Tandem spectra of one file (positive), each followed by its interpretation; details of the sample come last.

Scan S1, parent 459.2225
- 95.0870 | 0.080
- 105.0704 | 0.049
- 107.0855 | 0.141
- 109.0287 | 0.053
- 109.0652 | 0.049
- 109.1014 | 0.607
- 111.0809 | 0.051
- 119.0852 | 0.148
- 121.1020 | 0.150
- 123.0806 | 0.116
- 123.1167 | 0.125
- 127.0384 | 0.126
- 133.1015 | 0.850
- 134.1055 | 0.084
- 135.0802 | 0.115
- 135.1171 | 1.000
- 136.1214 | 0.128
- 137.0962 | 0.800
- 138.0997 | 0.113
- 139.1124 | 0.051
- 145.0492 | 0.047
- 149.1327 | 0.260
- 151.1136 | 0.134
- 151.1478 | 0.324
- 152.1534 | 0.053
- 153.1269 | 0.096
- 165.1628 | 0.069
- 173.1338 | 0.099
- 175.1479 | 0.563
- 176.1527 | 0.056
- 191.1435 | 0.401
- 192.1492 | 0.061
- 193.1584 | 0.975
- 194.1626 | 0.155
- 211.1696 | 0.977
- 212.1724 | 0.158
[M+H]+ of C22H34O10; a weak lead is CC1=CC(=O)CC(C)(C)C1CCC(C)OC1OC(COC(=O)CC(=O)O)C(O)C(O)C1O or something close to it. Class: Fatty Acyls. RT = 4.4 min.
Candidates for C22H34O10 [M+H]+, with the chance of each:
CC1=CC(=O)CC(C)(C)C1CCC(C)OC1OC(COC(=O)CC(=O)O)C(O)C(O)C1O (67%)
none of these (33%)
Peaks:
m/z 211.1696 C13H23O2+
m/z 193.1584 C13H21O+
m/z 191.1435 C13H19O+
m/z 175.1479 C13H19+
m/z 173.1338 C13H17+
m/z 153.1269 C10H17O+
m/z 151.1478 C11H19+
m/z 149.1327 C11H17+
m/z 145.0492 C6H9O4+
m/z 139.1124 C9H15O+
m/z 137.0962 C9H13O+
m/z 135.1171 C10H15+
m/z 135.0802 C9H11O+
m/z 133.1015 C10H13+
m/z 127.0384 C6H7O3+
m/z 123.1167 C9H15+
m/z 123.0806 C8H11O+
m/z 121.1020 C9H13+
m/z 119.0852 C9H11+
m/z 111.0809 C7H11O+
m/z 109.1014 C8H13+
m/z 109.0652 C7H9O+
m/z 109.0287 C6H5O2+
m/z 107.0855 C8H11+
m/z 105.0704 C8H9+

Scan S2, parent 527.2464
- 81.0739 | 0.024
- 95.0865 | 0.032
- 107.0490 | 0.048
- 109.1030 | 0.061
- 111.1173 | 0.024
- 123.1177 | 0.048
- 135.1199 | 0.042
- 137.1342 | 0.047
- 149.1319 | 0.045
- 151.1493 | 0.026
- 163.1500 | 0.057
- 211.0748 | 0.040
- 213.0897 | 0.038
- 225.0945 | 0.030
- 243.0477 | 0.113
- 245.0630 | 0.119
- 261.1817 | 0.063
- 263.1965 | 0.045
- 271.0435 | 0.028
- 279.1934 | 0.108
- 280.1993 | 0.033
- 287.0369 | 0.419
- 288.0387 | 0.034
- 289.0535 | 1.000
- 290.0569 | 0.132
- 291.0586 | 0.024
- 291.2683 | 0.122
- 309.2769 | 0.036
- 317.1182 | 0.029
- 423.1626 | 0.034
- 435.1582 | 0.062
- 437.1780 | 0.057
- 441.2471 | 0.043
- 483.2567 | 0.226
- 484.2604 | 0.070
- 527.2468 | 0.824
Likely formula C24H40O11 ([M+Na]+, ion C24H40NaO11+). RT = 4.4 min.
Peaks:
m/z 527.2468 C24H40NaO11+ precursor
m/z 483.2567 C23H40NaO9+
m/z 441.2471 C21H38NaO8+
m/z 437.1780 C20H30NaO9+
m/z 291.2683 C20H35O+
m/z 289.0535 C9H14NaO9+
m/z 287.0369 C9H12NaO9+
m/z 279.1934 C15H28NaO3+
m/z 245.0630 C8H14NaO7+
m/z 243.0477 C8H12NaO7+
m/z 149.1319 C11H17+
m/z 123.1177 C9H15+
m/z 107.0490 C7H7O+

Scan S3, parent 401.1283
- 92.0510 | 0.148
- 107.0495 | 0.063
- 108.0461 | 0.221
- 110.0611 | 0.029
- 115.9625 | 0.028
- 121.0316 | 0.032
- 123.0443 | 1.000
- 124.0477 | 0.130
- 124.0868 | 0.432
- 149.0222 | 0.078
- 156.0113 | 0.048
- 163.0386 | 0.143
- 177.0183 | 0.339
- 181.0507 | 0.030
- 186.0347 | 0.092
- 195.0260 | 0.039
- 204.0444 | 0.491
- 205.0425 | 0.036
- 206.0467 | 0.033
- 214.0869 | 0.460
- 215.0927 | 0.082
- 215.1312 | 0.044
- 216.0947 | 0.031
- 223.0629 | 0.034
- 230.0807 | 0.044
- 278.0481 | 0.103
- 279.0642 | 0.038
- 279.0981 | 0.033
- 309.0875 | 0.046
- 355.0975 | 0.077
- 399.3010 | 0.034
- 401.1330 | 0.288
Likely formula C19H20N4O4S ([M+H]+, ion C19H21N4O4S+). Class: Benzene and substituted derivatives. RT = 4.5 min.
Candidates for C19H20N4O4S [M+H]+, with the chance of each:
CCc1ccc(C(=O)Nc2ccc(S(=O)(=O)Nc3nc(C)cc(C)n3)cc2)o1 (39%)
Cc1cc(NS(=O)(=O)c2ccc(NC(=O)CCc3ccco3)cc2)nc(C)n1 (5%)
none of these (56%)
Peaks:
m/z 401.1330 C19H21N4O4S+ precursor
m/z 309.0875 C17H13N2O4+
m/z 278.0481 C13H12NO4S+
m/z 177.0183 C9H5O4+
m/z 163.0386 C9H7O3+
m/z 156.0113 C6H6NO2S+
m/z 124.0868 C6H10N3+
m/z 123.0443 C7H7O2+
m/z 107.0495 C7H7O+

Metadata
Source given for the study: food metagenome
Mass spectrometer: maXis
Study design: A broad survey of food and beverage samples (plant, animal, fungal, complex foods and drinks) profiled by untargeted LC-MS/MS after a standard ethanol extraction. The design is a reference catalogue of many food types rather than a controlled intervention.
Food category: food_source_plant
Extract: ethanol-water (19:1)
Setting: solid material, frozen
Method: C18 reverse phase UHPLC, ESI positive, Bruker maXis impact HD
Material: Marjoram
Title: GFOP - Food - Beverage - Data set 1
